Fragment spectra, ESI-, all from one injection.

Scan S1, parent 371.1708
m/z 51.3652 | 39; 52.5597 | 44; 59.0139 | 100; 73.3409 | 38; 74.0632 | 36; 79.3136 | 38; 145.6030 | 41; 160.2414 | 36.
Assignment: Ion formula probably C18H27O8-. This scan alone may not settle the call. Some main peaks are unassigned, so the spectrum may be mixed. The spectrum may be mixed. It comes off at 29.3 min. Energy setting: 30.

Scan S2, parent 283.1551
m/z 59.0137 | 80 (C2H3O2-); 59.9331 | 66; 63.9794 | 87; 83.0502 | 96 (C5H7O-); 99.0443 | 76 (C5H7O2- loss of C10H16O3); 195.9880 | 66; 201.0255 | 100; 215.7723 | 65.
Assignment: Ion formula probably C15H23O5-. (p = 0.59) The spectrum may be mixed. It comes off at 29.3 min. Energy setting: 30.

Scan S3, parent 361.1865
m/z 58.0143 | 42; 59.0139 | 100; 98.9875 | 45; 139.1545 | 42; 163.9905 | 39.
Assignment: Ion formula probably C17H29O8-. Some main peaks are unassigned, so the spectrum may be mixed. The spectrum may be mixed. It comes off at 29.3 min. Energy setting: 30.

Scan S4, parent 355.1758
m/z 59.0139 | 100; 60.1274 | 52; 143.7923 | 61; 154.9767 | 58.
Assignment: Ion formula probably C18H27O7-. This scan alone may not settle the call. Some main peaks are unassigned, so the spectrum may be mixed. The spectrum may be mixed. It comes off at 29.3 min. Energy setting: 30.

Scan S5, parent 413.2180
m/z 59.0140 | 100 (C2H3O2-); 70.7208 | 45; 183.1381 | 41 (C11H19O2-); 262.5328 | 42; 398.4910 | 48.
Assignment: Ion formula probably C21H33O8-. This scan alone may not settle the call. (p = 0.83) The spectrum may be mixed. It comes off at 29.3 min. Energy setting: 30.

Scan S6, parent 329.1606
m/z 59.0138 | 100 (C2H3O2-); 93.5306 | 25; 143.0713 | 32 (C7H11O3- loss of C9H14O4); 171.3973 | 25; 195.6136 | 24; 329.1591 | 46 (C16H25O7- precursor).
Assignment: The ion is C16H25O7-. This scan alone may not settle the call. (p = 0.95). It comes off at 29.3 min. Energy setting: 30.

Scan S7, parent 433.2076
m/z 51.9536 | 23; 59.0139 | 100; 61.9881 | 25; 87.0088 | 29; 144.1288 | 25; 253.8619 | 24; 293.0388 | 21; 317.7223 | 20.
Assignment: Ion formula probably C20H33O10-. Some main peaks are unassigned, so the spectrum may be mixed. It comes off at 29.3 min. Energy setting: 30.

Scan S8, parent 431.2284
m/z 51.8386 | 30; 59.0137 | 100 (C2H3O2-); 67.6598 | 36; 106.9357 | 31.
Assignment: The ion is C21H35O9-. This scan alone may not settle the call. (p = 0.98) The spectrum may be mixed. It comes off at 29.3 min. Energy setting: 30.

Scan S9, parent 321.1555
m/z 59.0139 | 100 (C2H3O2-); 67.1037 | 33; 108.0268 | 31; 113.0609 | 37 (C6H9O2-); 210.6935 | 35; 215.2828 | 33.
Assignment: Ion formula probably C14H25O8-. This scan alone may not settle the call. (p = 0.86). It comes off at 29.3 min. Energy setting: 30.

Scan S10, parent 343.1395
m/z 59.0140 | 100 (C2H3O2-); 87.0086 | 41 (C3H3O3-); 102.0175 | 29; 123.5070 | 32; 124.7901 | 27; 163.3035 | 33.
Assignment: The ion is C16H23O8-. This scan alone may not settle the call. (p = 0.91) The spectrum may be mixed. It comes off at 29.3 min. Energy setting: 30.

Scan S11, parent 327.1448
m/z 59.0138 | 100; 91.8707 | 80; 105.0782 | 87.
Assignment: Ion formula probably C16H23O7-. The spectrum may be mixed. It comes off at 29.3 min. Energy setting: 30.

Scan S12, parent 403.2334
m/z 59.0140 | 100 (C2H3O2-); 61.1315 | 28; 61.4067 | 27; 113.0611 | 36 (C6H9O2-); 148.1154 | 27; 182.2970 | 25.
Assignment: The ion is C20H35O8-. (p = 0.95) The spectrum may be mixed. It comes off at 29.3 min. Energy setting: 30.

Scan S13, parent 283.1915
m/z 59.0138 | 69 (C2H3O2-); 97.0657 | 52 (C6H9O- loss of C10H18O3); 99.0451 | 66 (C5H7O2- loss of C11H20O2); 201.0256 | 100.
Assignment: The ion is C16H27O4-. This scan alone may not settle the call. (p = 0.95) The spectrum may be mixed. It comes off at 29.3 min. Energy setting: 30.

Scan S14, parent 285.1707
m/z 52.9169 | 50; 59.0139 | 100 (C2H3O2-); 67.9182 | 52; 87.0087 | 64 (C3H3O3- loss of C12H22O2); 270.2126 | 48.
Assignment: Ion formula probably C15H25O5-. (p = 0.64) The spectrum may be mixed. It comes off at 29.3 min. Energy setting: 30.

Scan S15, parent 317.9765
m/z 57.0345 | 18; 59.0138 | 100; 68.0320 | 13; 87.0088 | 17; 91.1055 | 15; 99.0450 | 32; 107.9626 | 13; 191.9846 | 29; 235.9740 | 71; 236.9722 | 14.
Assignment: Probably not a sample metabolite as such: salt cluster ion, C6H11NO8PNaK-. This scan alone may not settle the call. (p = 0.93) The spectrum may be mixed. It comes off at 29.4 min. Energy setting: 30.

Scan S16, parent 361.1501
m/z 59.0139 | 100 (C2H3O2-); 62.5536 | 24; 96.5734 | 23; 192.2248 | 24; 286.2174 | 25.
Assignment: Ion formula probably C16H25O9-. (p = 0.64) The spectrum may be mixed. It comes off at 29.4 min. Energy setting: 30.

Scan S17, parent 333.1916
m/z 57.0347 | 33 (C3H5O-); 59.0139 | 100 (C2H3O2-); 87.0089 | 44 (C3H3O3-); 95.9263 | 21; 231.8310 | 25; 277.2422 | 21.
Assignment: Ion formula probably C16H29O7-. This scan alone may not settle the call. (p = 0.87) The spectrum may be mixed. It comes off at 29.4 min. Energy setting: 30.

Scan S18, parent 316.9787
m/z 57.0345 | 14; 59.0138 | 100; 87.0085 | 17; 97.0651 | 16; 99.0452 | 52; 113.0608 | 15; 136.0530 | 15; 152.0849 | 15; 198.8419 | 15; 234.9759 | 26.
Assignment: Probably not a sample metabolite as such: salt cluster ion, C2H11O9Na6-. (p = 0.93) The spectrum may be mixed. It comes off at 29.4 min. Energy setting: 30.

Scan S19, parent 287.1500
m/z 59.0138 | 100 (C2H3O2-); 59.5435 | 17; 64.3914 | 14; 101.2114 | 18; 102.5899 | 14; 113.0614 | 28 (C6H9O2- loss of C8H14O4).
Assignment: The ion is C14H23O6-. (p = 0.93) The spectrum may be mixed. It comes off at 29.4 min. Energy setting: 30.

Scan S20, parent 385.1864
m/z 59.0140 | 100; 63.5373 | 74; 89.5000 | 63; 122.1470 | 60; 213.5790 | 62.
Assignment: Ion formula probably C19H29O8-. This scan alone may not settle the call. Some main peaks are unassigned, so the spectrum may be mixed. The spectrum may be mixed. It comes off at 29.4 min. Energy setting: 30.

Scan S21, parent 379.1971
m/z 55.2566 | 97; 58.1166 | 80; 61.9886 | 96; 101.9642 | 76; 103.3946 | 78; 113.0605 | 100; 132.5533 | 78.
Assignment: Ion formula probably C17H31O9-. This scan alone may not settle the call. Some main peaks are unassigned, so the spectrum may be mixed. The spectrum may be mixed. It comes off at 29.4 min. Energy setting: 30.

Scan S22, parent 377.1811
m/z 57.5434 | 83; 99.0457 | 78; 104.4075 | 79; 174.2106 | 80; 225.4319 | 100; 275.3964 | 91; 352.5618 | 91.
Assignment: Ion formula probably C17H29O9-. Another ion of the same compound would help confirm this. Some main peaks are unassigned, so the spectrum may be mixed. The spectrum may be mixed. It comes off at 29.4 min. Energy setting: 30.

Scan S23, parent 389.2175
m/z 50.7671 | 12; 52.4015 | 11; 54.7945 | 12; 59.0138 | 100 (C2H3O2-); 122.7862 | 13; 143.0709 | 15 (C7H11O3-); 309.3850 | 13.
Assignment: Ion formula probably C19H33O8-. (p = 0.89) The spectrum may be mixed. It comes off at 29.4 min. Energy setting: 30.

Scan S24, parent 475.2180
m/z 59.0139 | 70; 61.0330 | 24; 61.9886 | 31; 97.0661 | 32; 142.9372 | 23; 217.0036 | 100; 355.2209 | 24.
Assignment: Ion formula probably C22H35O11-. Another ion of the same compound would help confirm this. Some main peaks are unassigned, so the spectrum may be mixed. The spectrum may be mixed. It comes off at 29.4 min. Energy setting: 30.

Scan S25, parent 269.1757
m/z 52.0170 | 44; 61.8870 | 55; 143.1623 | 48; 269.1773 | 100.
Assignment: Ion formula probably C15H25O4-. This scan alone may not settle the call. The spectrum may be mixed. It comes off at 29.4 min. Energy setting: 30.

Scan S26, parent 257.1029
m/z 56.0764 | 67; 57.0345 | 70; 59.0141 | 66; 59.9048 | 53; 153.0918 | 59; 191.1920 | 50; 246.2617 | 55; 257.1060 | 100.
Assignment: Ion formula probably C12H17O6-. The spectrum may be mixed. It comes off at 29.4 min. Energy setting: 30.

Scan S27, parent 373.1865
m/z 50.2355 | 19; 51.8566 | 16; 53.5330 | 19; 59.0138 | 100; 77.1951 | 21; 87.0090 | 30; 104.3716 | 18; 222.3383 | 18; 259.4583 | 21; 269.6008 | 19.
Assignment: The ion is C18H29O8-. Some main peaks are unassigned, so the spectrum may be mixed. It comes off at 29.4 min. Energy setting: 30.

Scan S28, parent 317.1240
m/z 57.0349 | 16 (C3H5O-); 59.0138 | 100 (C2H3O2-); 87.0088 | 24 (C3H3O3-); 99.0453 | 43 (C5H7O2-); 103.1272 | 14; 113.0610 | 20 (C6H9O2-); 141.0165 | 20; 191.9854 | 17; 234.9751 | 26; 235.9737 | 27.
Assignment: The ion is C14H21O8-. This scan alone may not settle the call. (p = 0.96) The spectrum may be mixed. It comes off at 29.4 min. Energy setting: 30.

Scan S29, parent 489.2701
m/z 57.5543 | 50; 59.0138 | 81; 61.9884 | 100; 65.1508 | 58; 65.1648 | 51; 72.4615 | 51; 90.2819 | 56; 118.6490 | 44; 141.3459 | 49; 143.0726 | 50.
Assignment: Ion formula probably C24H41O10-. This scan alone may not settle the call. Some main peaks are unassigned, so the spectrum may be mixed. The spectrum may be mixed. It comes off at 29.4 min. Energy setting: 30.

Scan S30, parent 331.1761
m/z 59.0138 | 100 (C2H3O2-); 94.2286 | 9; 110.0990 | 8; 119.6084 | 9; 210.2939 | 9; 271.1198 | 17.
Assignment: The ion is C16H27O7-. (p = 0.91) The spectrum may be mixed. It comes off at 29.4 min. Energy setting: 30.

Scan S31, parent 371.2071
m/z 59.0138 | 100 (C2H3O2-); 60.0736 | 24; 123.9344 | 22.
Assignment: The ion is C19H31O7-. (p = 0.96) The spectrum may be mixed. It comes off at 29.4 min. Energy setting: 30.

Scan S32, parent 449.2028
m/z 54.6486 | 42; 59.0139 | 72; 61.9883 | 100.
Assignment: The ion is C20H33O11-. Another ion of the same compound would help confirm this. Some main peaks are unassigned, so the spectrum may be mixed. The spectrum may be mixed. It comes off at 29.4 min. Energy setting: 30.

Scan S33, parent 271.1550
m/z 87.0088 | 90 (C3H3O3- loss of C11H20O2); 98.8846 | 75; 183.1027 | 100 (C10H15O3- loss of C4H8O2); 271.1551 | 99 (C14H23O5- precursor).
Assignment: Ion formula probably C14H23O5-. (p = 0.64) The spectrum may be mixed. It comes off at 29.4 min. Energy setting: 30.

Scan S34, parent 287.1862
m/z 59.0137 | 100 (C2H3O2-); 99.0459 | 22 (C5H7O2- loss of C10H20O3); 176.3426 | 14.
Assignment: Ion formula probably C15H27O5-. (p = 0.90) The spectrum may be mixed. It comes off at 29.4 min. Energy setting: 30.

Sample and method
Species: Caenorhabditis elegans
MS platform: Thermo Orbitrap ID-X Tribrid
Medium: NGM plates with OP50, 51 mM NaCl
Method: negative mode lipidomics, C18
Genotype: osm-8(dr170) mutant
Material: whole worms (day 1 adults)
Time: day 1 adult
Sample: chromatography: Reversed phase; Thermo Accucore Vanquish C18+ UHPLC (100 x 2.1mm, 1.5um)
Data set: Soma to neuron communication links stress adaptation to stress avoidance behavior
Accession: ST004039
